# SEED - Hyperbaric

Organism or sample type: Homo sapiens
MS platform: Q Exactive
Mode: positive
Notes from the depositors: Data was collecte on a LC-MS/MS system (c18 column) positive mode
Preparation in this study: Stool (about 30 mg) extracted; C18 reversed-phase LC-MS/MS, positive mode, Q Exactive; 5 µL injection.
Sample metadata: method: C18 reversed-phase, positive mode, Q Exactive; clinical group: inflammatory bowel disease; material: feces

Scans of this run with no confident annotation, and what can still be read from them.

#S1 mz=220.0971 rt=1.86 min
72.0810 36 C4H10N+ (C8H4O3 lost)
84.0809 9 C5H10N+ (C7H4O3 lost)
86.0964 11
90.9766 53
95.0603 4
105.0698 19 C8H9+ (C4H5NO3 lost)
121.0648 100 C8H9O+ (C4H5NO2 lost)
122.0685 3
133.0646 20 C9H9O+ (C3H5NO2 lost)
160.0755 36 C10H10NO+ (C2H4O2 lost)
161.0791 9
176.1185 11
204.1384 92
220.0975 6 precursor
Annotation: Ion formula probably C12H14NO3+.

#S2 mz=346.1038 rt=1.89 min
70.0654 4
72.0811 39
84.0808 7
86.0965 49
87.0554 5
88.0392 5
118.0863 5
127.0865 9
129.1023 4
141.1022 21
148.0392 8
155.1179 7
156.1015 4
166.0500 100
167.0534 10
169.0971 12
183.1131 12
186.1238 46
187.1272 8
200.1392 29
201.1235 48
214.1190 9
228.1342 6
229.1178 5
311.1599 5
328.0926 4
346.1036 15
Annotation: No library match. Formula: undetermined. Low-mass fragments fit 141.1022 C7H13N2O+, 127.0865 C6H11N2O+, 118.0863 C5H12NO2+, 87.0554 C3H7N2O+, 86.0965 C5H12N+, 84.0808 C5H10N+, 72.0811 C4H10N+. Often a marker: 86.0965 (leucine or isoleucine immonium); isomers are possible.

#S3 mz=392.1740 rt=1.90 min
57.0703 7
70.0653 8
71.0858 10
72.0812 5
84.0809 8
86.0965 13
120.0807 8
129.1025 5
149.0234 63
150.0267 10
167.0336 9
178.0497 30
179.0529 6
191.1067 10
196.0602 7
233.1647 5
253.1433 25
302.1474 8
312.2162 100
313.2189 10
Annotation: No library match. Formula candidates: C17H30NO7S+ 0.24. Neutral losses: SO3 to 312.2162. Low-mass fragments fit 129.1025 C6H13N2O+, 120.0807 C8H10N+, 86.0965 C5H12N+, 84.0809 C5H10N+, 72.0812 C4H10N+, 71.0858 C5H11+, 70.0653 C4H8N+, 57.0703 C4H9+.

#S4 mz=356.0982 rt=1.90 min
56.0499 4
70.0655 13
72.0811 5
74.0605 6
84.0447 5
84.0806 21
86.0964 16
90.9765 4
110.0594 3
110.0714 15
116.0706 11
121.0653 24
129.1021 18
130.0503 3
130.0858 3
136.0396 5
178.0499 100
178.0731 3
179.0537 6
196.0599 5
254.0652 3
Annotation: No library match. Formula candidates: C16H14N5O5+ 0.15. Low-mass fragments fit 129.1021 C6H13N2O+, 121.0653 C8H9O+, 116.0706 C5H10NO2+, 110.0714 C5H8N3+, 86.0964 C5H12N+, 84.0806 C5H10N+, 74.0605 C3H8NO+, 70.0655 C4H8N+. Often a marker: 86.0964 (leucine or isoleucine immonium), 84.0806 (lysine or pipecolate immonium); isomers are possible.

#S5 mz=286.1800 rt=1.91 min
70.0655 24 C4H8N+
72.0811 12 C4H10N+
84.0809 15 C5H10N+
86.0965 34 C5H12N+
115.0207 4
116.0706 100 C5H10NO2+ (C13H14 lost)
128.1069 7 C7H14NO+ (C11H10O lost)
129.1020 7
143.1180 38
171.1126 7
180.0883 5
269.0553 21
Annotation: Ion formula probably C18H24NO2+. This spectrum alone may not be enough to confirm it.

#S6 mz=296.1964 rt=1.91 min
69.0700 4 C5H9+
70.0654 20 C4H8N+
72.0811 19 C4H10N+
84.0446 3 C4H6NO+
84.0810 33 C5H10N+
84.9600 4
85.0285 3 C4H5O2+
86.0965 72 C5H12N+
87.0996 4
96.0445 5 C5H6NO+
97.0761 22 C5H9N2+ (C10H17NO3 lost)
116.0530 5
116.0704 5 C5H10NO2+ (C10H16N2O lost)
120.0806 5 C8H10N+ (C7H16N2O3 lost)
121.0648 5 C8H9O+ (C7H17N3O2 lost)
129.1023 15 C6H13N2O+ (C9H13NO2 lost)
130.0865 13 C6H12NO2+ (C9H14N2O lost)
136.0753 5 C8H10NO+ (C7H16N2O2 lost)
138.1273 4 C9H16N+ (C6H10N2O3 lost)
166.0509 3 C8H8NO3+ (C7H18N2 lost)
181.0613 5 C8H9N2O3+ (C7H17N lost)
181.1345 4 C10H17N2O+ (C5H9NO2 lost)
182.0803 4 C9H12NO3+ (C6H14N2 lost)
214.9180 5
226.1551 14 C11H20N3O2+ (C4H6O lost)
232.9283 26
250.9386 16
296.1966 100 precursor
Annotation: Ion formula probably C15H26N3O3+. Another ion of the same compound would help confirm this.

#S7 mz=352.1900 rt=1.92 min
69.0702 5 C5H9+
70.0655 45 C4H8N+
72.0810 23 C4H10N+
74.0606 5 C3H8NO+
75.0556 10 C2H7N2O+
84.0445 8 C4H6NO+
84.0810 40 C5H10N+
84.9979 5
86.0965 100 C5H12N+
87.0995 5
89.9684 4
98.0965 5 C6H12N+
116.0708 9 C5H10NO2+
129.1019 24 C6H13N2O+
136.0757 26 C8H10NO+
143.1180 78 C7H15N2O+
144.1649 5
157.1337 8 C8H17N2O+ (C6H13NO4S lost)
165.0549 16 C9H9O3+ (C5H21N3O2S lost)
171.1131 32 C8H15N2O2+ (C6H15NO3S lost)
171.1492 6 C9H19N2O+ (C5H11NO4S lost)
182.0811 25 C9H12NO3+ (C5H18N2O2S lost)
235.0714 6
251.1015 4
257.0550 6
275.0652 5
292.0135 5
352.1850 8
Annotation: Ion formula probably C14H30N3O5S+. Another ion of the same compound would help confirm this.

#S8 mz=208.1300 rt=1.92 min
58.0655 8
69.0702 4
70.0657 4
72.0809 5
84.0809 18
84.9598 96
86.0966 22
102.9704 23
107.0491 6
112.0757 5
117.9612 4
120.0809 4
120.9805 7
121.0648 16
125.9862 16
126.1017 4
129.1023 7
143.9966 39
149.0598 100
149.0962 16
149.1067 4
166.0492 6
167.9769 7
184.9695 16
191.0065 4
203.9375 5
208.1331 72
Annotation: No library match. Formula: undetermined. Low-mass fragments fit 129.1023 C6H13N2O+, 86.0966 C5H12N+, 84.0809 C5H10N+, 58.0655 C3H8N+. Often a marker: 86.0966 (leucine or isoleucine immonium), 84.0809 (lysine or pipecolate immonium); isomers are possible.

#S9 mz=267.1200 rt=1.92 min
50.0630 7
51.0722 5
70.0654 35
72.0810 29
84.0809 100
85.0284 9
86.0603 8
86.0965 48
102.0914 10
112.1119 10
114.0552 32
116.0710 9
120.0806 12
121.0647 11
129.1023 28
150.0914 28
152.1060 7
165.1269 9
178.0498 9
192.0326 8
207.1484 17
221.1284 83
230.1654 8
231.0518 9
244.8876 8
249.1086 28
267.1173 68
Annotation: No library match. Formula: undetermined. Neutral losses: H2O to 249.1086. Low-mass fragments fit 150.0914 C9H12NO+, 129.1023 C6H13N2O+, 120.0806 C8H10N+, 116.0710 C5H10NO2+, 114.0552 C5H8NO2+, 112.1119 C7H14N+, 102.0914 C5H12NO+, 86.0965 C5H12N+, 86.0603 C4H8NO+, 85.0284 C4H5O2+, 84.0809 C5H10N+, 72.0810 C4H10N+, 70.0654 C4H8N+. Often a marker: 86.0965 (leucine or isoleucine immonium), 84.0809 (lysine or pipecolate immonium), 70.0654 (proline immonium); isomers are possible.

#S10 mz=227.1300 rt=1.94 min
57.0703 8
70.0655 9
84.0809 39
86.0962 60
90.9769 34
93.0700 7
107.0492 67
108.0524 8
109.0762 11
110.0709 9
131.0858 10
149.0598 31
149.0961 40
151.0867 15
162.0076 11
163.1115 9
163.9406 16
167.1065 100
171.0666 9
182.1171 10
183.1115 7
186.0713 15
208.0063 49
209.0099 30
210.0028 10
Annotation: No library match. Formula: undetermined. Low-mass fragments fit 171.0666 C9H7N4+, 149.0961 C10H13O+, 109.0762 C6H9N2+, 93.0700 C7H9+, 86.0962 C5H12N+, 84.0809 C5H10N+, 70.0655 C4H8N+, 57.0703 C4H9+. Often a marker: 86.0962 (leucine or isoleucine immonium), 84.0809 (lysine or pipecolate immonium); isomers are possible.

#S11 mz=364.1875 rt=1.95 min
56.0500 4 C3H6N+
70.0654 38 C4H8N+
72.0812 6 C4H10N+
74.0602 4 C3H8NO+
84.0809 22 C5H10N+
86.0966 16 C5H12N+
110.0713 4
111.0443 6 C6H7O2+
116.0706 100 C5H10NO2+
120.0809 41 C8H10N+
129.1024 11 C6H13N2O+
130.0861 4 C6H12NO2+
176.1073 42 C11H14NO+ (C7H12N2O4 lost)
186.0907 4 C12H12NO+ (C6H14N2O4 lost)
212.1033 5 C9H14N3O3+ (C9H12O2 lost)
217.1186 4 C9H17N2O4+ (C9H9NO lost)
221.1292 28 C12H17N2O2+ (C6H9NO3 lost)
249.1237 13 C13H17N2O3+ (C5H9NO2 lost)
277.0942 5
Annotation: Ion formula probably C18H26N3O5+.

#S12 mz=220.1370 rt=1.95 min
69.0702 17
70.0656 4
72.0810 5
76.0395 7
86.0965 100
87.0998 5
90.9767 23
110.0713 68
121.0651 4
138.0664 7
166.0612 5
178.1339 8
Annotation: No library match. Formula: undetermined. Low-mass fragments fit 86.0965 C5H12N+, 76.0395 C2H6NO2+, 69.0702 C5H9+. Often a marker: 86.0965 (leucine or isoleucine immonium); isomers are possible.

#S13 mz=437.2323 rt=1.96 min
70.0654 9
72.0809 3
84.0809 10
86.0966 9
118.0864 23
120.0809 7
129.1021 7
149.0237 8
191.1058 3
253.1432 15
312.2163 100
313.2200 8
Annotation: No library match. Formula: undetermined. Low-mass fragments fit 120.0809 C8H10N+, 118.0864 C5H12NO2+, 86.0966 C5H12N+, 84.0809 C5H10N+, 70.0654 C4H8N+.

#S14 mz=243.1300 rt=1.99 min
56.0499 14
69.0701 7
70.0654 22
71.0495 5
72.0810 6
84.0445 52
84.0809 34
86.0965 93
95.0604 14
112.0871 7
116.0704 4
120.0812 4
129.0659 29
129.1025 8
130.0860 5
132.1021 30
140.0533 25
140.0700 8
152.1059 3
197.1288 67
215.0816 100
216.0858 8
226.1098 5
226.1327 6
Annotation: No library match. Formula: undetermined. Low-mass fragments fit 132.1021 C6H14NO2+, 129.1025 C6H13N2O+, 86.0965 C5H12N+, 84.0809 C5H10N+, 72.0810 C4H10N+, 71.0495 C4H7O+, 70.0654 C4H8N+, 69.0701 C5H9+, 56.0499 C3H6N+. Often a marker: 86.0965 (leucine or isoleucine immonium), 84.0809 (lysine or pipecolate immonium), 70.0654 (proline immonium); isomers are possible.

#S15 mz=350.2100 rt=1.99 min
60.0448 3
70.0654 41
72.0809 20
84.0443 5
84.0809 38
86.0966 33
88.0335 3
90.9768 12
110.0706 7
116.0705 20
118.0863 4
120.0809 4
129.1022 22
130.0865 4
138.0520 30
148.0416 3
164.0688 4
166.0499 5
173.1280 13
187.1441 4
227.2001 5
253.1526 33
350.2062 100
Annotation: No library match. Formula: undetermined. Low-mass fragments fit 130.0865 C6H12NO2+, 129.1022 C6H13N2O+, 120.0809 C8H10N+, 118.0863 C5H12NO2+, 116.0705 C5H10NO2+, 110.0706 C5H8N3+, 86.0966 C5H12N+, 84.0809 C5H10N+, 84.0443 C4H6NO+, 72.0809 C4H10N+, 70.0654 C4H8N+, 60.0448 C2H6NO+. Often a marker: 110.0706 (histidine immonium), 86.0966 (leucine or isoleucine immonium), 84.0809 (lysine or pipecolate immonium); isomers are possible.

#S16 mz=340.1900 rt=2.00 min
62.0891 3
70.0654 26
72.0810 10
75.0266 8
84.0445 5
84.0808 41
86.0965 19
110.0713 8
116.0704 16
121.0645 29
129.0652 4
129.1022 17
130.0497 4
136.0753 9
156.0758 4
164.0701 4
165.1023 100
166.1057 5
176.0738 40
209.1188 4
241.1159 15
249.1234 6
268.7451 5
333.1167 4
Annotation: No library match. Formula candidates: C13H30N3O5S+ 0.24. Low-mass fragments fit 165.1023 C9H13N2O+, 129.1022 C6H13N2O+, 116.0704 C5H10NO2+, 110.0713 C5H8N3+, 86.0965 C5H12N+, 84.0808 C5H10N+, 84.0445 C4H6NO+, 72.0810 C4H10N+, 70.0654 C4H8N+. Often a marker: 86.0965 (leucine or isoleucine immonium), 84.0808 (lysine or pipecolate immonium), 70.0654 (proline immonium); isomers are possible.

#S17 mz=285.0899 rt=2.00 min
56.0500 44 C3H6N+
61.0111 14 C2H5S+
70.0653 5 C4H8N+
84.0809 6 C5H10N+
86.0966 5 C5H12N+ (C7H5NO4S lost)
104.0529 100 C4H10NS+ (C8H7NO4 lost)
105.0700 4
116.0706 6 C5H10NO2+ (C7H7NO2S lost)
188.0684 5
220.0603 3
237.0869 8 C11H13N2O4+ (CH4S lost)
Annotation: Tentatively CSCCC(N)C(=O)Nc1ccc(O)c(C(=O)O)c1 (C12H16N2O4S, [M+H]+). Class: Carboxylic acids and derivatives.
Candidates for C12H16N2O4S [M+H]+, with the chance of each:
- CSCCC(N)C(=O)Nc1ccc(O)c(C(=O)O)c1 (0.53)
- none of these (0.47)

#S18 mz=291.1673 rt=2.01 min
63.8885 2
70.0655 19 C4H8N+
72.0810 14 C4H10N+
84.0448 2 C4H6NO+
84.0809 34 C5H10N+
84.9597 3
86.0965 33 C5H12N+
110.0712 3
112.0864 3
116.0706 4 C5H10NO2+ (C9H14NNaO lost)
120.0811 5 C8H10N+ (C6H14NNaO3 lost)
128.0525 4
129.1021 15 C6H13N2O+ (C8H11NaO2 lost)
130.0866 3 C6H12NO2+ (C8H12NNaO lost)
136.0761 3 C8H10NO+ (C6H14NNaO2 lost)
162.1279 11 C11H16N+ (C3H8NNaO3 lost)
212.0712 2
246.1845 4
249.0614 3
249.1570 4 C12H22N2NaO2+ (C2H2O lost)
263.1021 3
263.1733 20 C13H24N2NaO2+ (CO lost)
267.8827 3
273.0660 31
273.1204 4
274.0700 3
274.1434 10
291.1677 100 precursor
Annotation: Ion formula probably C14H24N2NaO3+. Another ion of the same compound would help confirm this.

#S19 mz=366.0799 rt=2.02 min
56.0500 6 C3H6N+
58.9952 5
70.0654 57 C4H8N+
72.0810 64 C4H10N+
74.0602 7 C3H8NO+
84.0443 12 C4H6NO+
84.0808 55 C5H10N+
86.0966 100 C5H12N+
90.9763 8
100.0751 5 C5H10NO+
110.0711 7
113.8470 7
116.0709 28 C5H10NO2+
120.0806 46 C8H10N+
121.0647 8 C8H9O+
129.1024 51
136.0754 25 C8H10NO+
146.0062 5 C2H5NNaO5+
151.1447 5
187.1448 8
211.1704 6
233.1641 7
251.1390 6
267.1088 6
268.1273 5
277.0949 25
348.0682 7 C14H15NNaO8+ (H2O lost)
366.0789 77 precursor
Annotation: Ion formula probably C14H17NNaO9+. Another ion of the same compound would help confirm this.
